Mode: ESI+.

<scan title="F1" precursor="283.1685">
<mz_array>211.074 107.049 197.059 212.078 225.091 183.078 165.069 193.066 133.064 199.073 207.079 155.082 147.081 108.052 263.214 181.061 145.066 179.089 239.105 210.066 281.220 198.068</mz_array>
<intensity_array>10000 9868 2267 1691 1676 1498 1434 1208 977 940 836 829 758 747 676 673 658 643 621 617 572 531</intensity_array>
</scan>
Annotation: Composition C19H23O2+; not identified further. This scan alone may not settle the call. Confidence 0.94. Observed at 4.7 min.
Peak formulas, by exact mass: 107.049 C7H7O+; 133.064 C9H9O+; 147.081 C10H11O+; 165.069 C13H9+; 197.059 C13H9O2+ (C6H14 lost); 211.074 C14H11O2+ (C5H12 lost); 225.091 C15H13O2+ (C4H10 lost); 239.105 C16H15O2+ (C3H8 lost)

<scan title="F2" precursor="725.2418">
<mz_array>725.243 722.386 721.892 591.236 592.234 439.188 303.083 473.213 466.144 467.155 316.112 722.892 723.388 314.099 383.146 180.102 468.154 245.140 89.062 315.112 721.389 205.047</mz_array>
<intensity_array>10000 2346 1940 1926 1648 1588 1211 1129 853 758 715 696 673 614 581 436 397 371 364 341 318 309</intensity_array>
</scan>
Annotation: Composition C35H42NaO15+; not identified further. This scan alone may not settle the call. Observed at 4.6 min.

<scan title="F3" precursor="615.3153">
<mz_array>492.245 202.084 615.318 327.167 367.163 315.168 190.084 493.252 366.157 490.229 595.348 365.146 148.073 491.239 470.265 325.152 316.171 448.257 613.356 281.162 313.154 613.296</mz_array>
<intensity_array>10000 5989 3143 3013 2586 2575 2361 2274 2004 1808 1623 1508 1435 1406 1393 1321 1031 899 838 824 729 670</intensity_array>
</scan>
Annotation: [M+Na]+ of C33H44N4O6; best candidate, uncertain: Urobilinogen, CCC1=C(C)C(Cc2[nH]c(Cc3[nH]c(CC4NC(=O)C(C)=C4CC)c(C)c3CCC(=O)O)c(CCC(=O)O)c2C)NC1=O. Class: Tetrapyrroles and derivatives. Confidence 0.52. Observed at 4.7 min.
Chance of each structure for C33H44N4O6 [M+Na]+: Urobilinogen, CCC1=C(C)C(Cc2[nH]c(Cc3[nH]c(CC4NC(=O)C(C)=C4CC)c(C)c3CCC(=O)O)c(CCC(=O)O)c2C)NC1=O: 0.52; CCC1=C(C)C(Cc2[nH]c(Cc3[nH]c(CC4NC(=O)C(CC)=C4C)c(C)c3CCC(=O)O)c(CCC(=O)O)c2C)NC1=O: 0.07; not listed: 0.41
Peak formulas, by exact mass: 148.073 C7H11NNaO+; 190.084 C9H13NNaO2+; 202.084 C10H13NNaO2+; 281.162 C16H22N2NaO+; 315.168 C16H24N2NaO3+; 325.152 C17H22N2NaO3+; 366.157 C22H21N3NaO+; 490.229 C26H33N3NaO5+; 491.239 C28H36NaO6+; 492.245 C26H35N3NaO5+; 493.252 C26H36N3NaO5+•; 615.318 precursor

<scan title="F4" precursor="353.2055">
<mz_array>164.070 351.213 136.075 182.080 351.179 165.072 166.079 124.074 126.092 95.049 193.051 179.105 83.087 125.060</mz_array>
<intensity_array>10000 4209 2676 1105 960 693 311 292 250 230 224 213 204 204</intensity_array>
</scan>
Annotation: Best ion formula, uncertain: C18H29N2O5+. This scan alone may not settle the call. Confidence 0.68. Observed at 4.6 min.
Peak formulas, by exact mass: 136.075 C8H10NO+; 164.070 C9H10NO2+; 182.080 C9H12NO3+

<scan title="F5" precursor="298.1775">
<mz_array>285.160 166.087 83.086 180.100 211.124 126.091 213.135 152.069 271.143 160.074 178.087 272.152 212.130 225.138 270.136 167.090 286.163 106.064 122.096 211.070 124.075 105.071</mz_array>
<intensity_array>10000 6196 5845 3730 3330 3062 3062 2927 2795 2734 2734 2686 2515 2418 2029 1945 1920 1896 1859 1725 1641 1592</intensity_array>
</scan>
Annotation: Small ions: 126.091 C7H12NO+, 122.096 C8H12N+, 106.064 C7H8N+, 83.086 C6H11+. No confident formula. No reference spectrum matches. Observed at 4.7 min.

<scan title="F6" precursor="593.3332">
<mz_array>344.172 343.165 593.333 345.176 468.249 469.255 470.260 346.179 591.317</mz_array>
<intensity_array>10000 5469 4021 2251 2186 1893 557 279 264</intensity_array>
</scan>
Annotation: Ion C33H45N4O6+, likely [M+H]+ of C33H44N4O6; structure open. Class: Tetrapyrroles and derivatives. Confidence 0.73. Observed at 4.7 min.
Chance of each structure for C33H44N4O6 [M+H]+: CCC1=C(C)C(Cc2[nH]c(C=C3N=C(CC4NC(=O)C(C)C4CC)C(C)=C3CCC(=O)O)c(CCC(=O)O)c2C)NC1=O (in silico): 0.16; not listed: 0.84
Peak formulas, by exact mass: 343.165 C19H23N2O4+; 344.172 C19H24N2O4+•; 468.249 C26H34N3O5+; 593.333 precursor

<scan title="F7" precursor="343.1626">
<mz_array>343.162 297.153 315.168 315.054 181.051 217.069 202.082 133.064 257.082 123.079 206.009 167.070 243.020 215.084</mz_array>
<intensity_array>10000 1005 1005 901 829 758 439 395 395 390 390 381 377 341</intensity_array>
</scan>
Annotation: Best ion formula, uncertain: C17H24N2NaO4+. Confidence 0.56. Observed at 4.5 min.
Peak formulas, by exact mass: 133.064 C9H9O+; 167.070 C9H11O3+; 181.051 C12H7NO+•; 217.069 C10H12NNaO3+•; 315.168 C16H24N2NaO3+ (CO lost); 343.162 precursor

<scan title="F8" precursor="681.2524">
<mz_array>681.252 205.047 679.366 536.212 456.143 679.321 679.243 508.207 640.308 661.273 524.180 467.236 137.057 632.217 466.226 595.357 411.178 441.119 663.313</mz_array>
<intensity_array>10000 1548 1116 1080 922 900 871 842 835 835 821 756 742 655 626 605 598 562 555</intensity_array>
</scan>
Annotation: Best ion formula, uncertain: C34H42NaO13+. Another ion of the same compound would help confirm this. Observed at 4.7 min.

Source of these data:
Organism: Homo sapiens
Acquired on: maXis
Preparation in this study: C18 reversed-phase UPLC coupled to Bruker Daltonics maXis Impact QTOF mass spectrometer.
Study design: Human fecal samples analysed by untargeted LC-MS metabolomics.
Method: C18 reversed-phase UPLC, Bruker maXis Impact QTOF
Material: feces
Dataset: ONR - Human- QTOF
